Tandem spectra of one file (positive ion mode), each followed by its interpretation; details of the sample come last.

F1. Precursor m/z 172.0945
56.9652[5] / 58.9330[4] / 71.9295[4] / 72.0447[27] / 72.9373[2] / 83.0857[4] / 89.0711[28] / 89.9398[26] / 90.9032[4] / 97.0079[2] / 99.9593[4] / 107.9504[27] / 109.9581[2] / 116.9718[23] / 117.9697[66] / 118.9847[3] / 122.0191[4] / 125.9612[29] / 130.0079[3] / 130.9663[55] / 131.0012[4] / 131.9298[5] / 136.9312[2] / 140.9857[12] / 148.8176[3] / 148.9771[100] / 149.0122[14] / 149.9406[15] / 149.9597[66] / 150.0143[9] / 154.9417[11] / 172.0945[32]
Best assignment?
No confident formula. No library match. RT = 16 s

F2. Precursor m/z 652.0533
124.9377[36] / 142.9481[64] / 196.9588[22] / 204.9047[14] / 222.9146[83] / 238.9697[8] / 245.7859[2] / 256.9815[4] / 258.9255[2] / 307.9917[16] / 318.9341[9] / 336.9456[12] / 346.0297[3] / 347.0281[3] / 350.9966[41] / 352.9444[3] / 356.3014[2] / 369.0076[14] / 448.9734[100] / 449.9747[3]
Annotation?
Likely inorganic or metal-containing ion. Estimated probability 0.80. RT = 16 s

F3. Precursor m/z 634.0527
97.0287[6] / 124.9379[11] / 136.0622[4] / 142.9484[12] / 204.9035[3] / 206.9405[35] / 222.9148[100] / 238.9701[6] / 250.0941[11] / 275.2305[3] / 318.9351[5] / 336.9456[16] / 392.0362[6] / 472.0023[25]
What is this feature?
Likely inorganic or metal-containing ion. Estimated probability 0.80. RT = 16 s

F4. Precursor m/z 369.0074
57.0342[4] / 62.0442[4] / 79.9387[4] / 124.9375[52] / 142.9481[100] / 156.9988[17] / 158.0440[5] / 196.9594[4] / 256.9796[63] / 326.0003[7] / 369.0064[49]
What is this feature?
Likely inorganic or metal-containing ion. Estimated probability 0.80. RT = 17 s

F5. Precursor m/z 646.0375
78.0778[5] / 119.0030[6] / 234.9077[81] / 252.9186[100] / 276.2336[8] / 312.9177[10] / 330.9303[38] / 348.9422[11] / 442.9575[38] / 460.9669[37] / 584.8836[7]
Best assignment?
Likely inorganic or metal-containing ion. Estimated probability 0.80. RT = 19 s

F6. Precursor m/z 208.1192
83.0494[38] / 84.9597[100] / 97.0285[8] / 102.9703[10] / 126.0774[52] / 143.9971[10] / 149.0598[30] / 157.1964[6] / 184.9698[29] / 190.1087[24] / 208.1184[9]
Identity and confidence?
Losses from the precursor: H2O to 190.1087. No confident formula. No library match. RT = 23 s

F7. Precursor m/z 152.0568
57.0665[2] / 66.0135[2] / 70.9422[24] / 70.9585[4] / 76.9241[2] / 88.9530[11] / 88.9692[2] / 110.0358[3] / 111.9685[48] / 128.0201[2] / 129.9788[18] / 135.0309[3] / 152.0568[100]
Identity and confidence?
Likely inorganic or metal-containing ion. Estimated probability 0.80. RT = 49 s

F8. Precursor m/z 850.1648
83.0494[78] [C5H7O+] / 136.0620[35] [C5H6N5+] / 159.0594[5] [C6H11N2OS+] / 241.1010[19] / 243.1177[6] / 261.1266[67] / 298.0616[3] / 330.0605[4] / 343.1689[100] / 344.1753[6] / 380.2189[4] / 388.0702[3] / 428.0358[12] / 440.8403[3] / 780.5534[3]
What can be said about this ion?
Likely formula C26H42N7O17P3S ([M+H]+, ion C26H43N7O17P3S+). Likely class: Fatty Acyls. Estimated probability 1.00. RT = 158 s.
Structure candidates for C26H42N7O17P3S [M+H]+, most likely first: 30% 3-methylcrotonyl-coa, CC(C)=CC(=O)SCCNC(=O)CCNC(=O)C(O)C(C)(C)COP(=O)(O)OP(=O)(O)OCC1OC(n2cnc3c(N)ncnc32)C(O)C1OP(=O)(O)O; 14% methylcrotonyl-CoA, CC=C(C)C(=O)SCCNC(=O)CCNC(=O)C(O)C(C)(C)COP(=O)(O)OP(=O)(O)OCC1OC(n2cnc3c(N)ncnc32)C(O)C1OP(=O)(O)O; 4% pentenoyl-CoA, CCC=CC(=O)SCCNC(=O)CCNC(=O)C(O)C(C)(C)COP(=O)(O)OP(=O)(O)OCC1OC(n2cnc3c(N)ncnc32)C(O)C1OP(=O)(O)O; 52% other

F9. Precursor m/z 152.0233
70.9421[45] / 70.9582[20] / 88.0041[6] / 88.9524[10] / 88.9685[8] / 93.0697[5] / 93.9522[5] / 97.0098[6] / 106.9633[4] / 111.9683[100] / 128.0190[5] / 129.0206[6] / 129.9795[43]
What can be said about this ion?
Likely inorganic or metal-containing ion. Estimated probability 0.80. RT = 176 s

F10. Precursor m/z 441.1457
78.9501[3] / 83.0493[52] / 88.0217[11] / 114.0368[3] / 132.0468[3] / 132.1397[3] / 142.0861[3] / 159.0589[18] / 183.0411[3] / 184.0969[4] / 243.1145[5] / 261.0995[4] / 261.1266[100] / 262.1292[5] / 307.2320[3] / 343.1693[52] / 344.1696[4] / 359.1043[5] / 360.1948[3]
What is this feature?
Losses from the precursor: H3PO4 to 343.1693. No confident formula. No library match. RT = 187 s

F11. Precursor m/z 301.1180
55.0182[5] [C3H3O+] / 175.1604[2] / 178.8060[2] / 209.1083[3] / 213.1023[12] [C13H13N2O+ (C3H4O3 lost)] / 226.0733[28] [C13H10N2O2+•] / 227.1171[3] / 229.0967[17] [C13H13N2O2+ (C3H4O2 lost)] / 237.9091[4] / 240.0890[14] [C14H12N2O2+•] / 241.0972[100] [C14H13N2O2+ (C2H4O2 lost)] / 242.1010[3] / 255.1128[21] [C15H15N2O2+ (CH2O2 lost)] / 256.0965[65] [C15H14NO3+ (CH3NO lost)] / 283.1072[43] [C16H15N2O3+ (H2O lost)] / 301.1175[4] [C16H17N2O4+ precursor]
Identity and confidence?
Likely formula C16H16N2O4 ([M+H]+, ion C16H17N2O4+). Estimated probability 0.89. RT = 188 s

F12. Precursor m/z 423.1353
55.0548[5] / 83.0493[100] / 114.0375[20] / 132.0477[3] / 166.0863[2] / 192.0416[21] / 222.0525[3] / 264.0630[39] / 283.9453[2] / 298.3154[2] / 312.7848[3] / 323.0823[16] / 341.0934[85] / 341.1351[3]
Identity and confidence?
Candidate ion formulas, none certain: C21H24N2NaO4S+ (85% of fragment height). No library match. RT = 194 s

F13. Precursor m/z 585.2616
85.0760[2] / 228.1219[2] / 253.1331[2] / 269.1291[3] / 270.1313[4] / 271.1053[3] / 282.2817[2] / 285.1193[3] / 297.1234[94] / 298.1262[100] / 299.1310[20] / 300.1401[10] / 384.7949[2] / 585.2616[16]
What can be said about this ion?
Candidate ion formulas, none certain: C22H41N4O14+ (90% of fragment height). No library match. RT = 298 s

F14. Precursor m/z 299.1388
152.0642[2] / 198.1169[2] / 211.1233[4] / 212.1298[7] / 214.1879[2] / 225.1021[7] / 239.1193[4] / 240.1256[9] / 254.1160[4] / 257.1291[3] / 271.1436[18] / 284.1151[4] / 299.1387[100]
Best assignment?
Losses from the precursor: CO to 271.1436, C2H2O to 257.1291. Candidate ion formulas, none certain: C17H19N2O3+ (66% of fragment height). The first would be C17H18N2O3 as [M+H]+. Assuming C17H19N2O3+: peaks explained: 271.1436 C16H19N2O2+, 257.1291 C15H17N2O2+, 239.1193 C15H15N2O+, 225.1021 C14H13N2O+, 211.1233 C14H15N2+. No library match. RT = 640 s

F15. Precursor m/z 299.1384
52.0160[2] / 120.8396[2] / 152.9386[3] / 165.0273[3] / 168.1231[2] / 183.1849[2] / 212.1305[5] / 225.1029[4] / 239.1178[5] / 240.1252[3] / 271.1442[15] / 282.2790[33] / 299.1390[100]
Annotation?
Losses from the precursor: CO to 271.1442, C2H4O2 to 239.1178. No confident formula. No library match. RT = 701 s

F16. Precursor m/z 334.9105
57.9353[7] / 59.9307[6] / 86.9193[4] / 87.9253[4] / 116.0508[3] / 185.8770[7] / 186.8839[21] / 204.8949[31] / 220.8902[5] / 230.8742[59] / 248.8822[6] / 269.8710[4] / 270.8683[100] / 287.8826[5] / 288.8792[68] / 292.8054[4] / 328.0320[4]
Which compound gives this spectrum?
Likely inorganic or metal-containing ion. Estimated probability 0.80. RT = 716 s

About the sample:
MS platform: Q Exactive
Method: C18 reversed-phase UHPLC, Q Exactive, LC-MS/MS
Run type: standard
Material: Sigma chemical standard mixture
Data set: ONR - Primary - Standards
Keywords: metabolomics, ONR, SEED, Standards
